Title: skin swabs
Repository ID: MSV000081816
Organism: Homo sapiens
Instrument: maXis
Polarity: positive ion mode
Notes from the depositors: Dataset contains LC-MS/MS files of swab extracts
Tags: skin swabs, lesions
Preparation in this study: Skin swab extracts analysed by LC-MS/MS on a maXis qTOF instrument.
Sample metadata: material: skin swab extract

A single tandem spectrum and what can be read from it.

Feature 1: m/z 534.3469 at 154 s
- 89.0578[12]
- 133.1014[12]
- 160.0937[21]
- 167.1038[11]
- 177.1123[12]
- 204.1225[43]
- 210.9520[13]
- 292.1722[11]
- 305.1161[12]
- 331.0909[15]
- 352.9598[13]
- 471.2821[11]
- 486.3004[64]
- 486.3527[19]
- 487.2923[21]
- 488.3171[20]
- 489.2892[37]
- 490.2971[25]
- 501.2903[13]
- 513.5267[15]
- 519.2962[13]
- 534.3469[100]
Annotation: Precursor loses C2H7N to 489.2892. By mass alone: 89.0578 C4H9O2+. No confident formula. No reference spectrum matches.
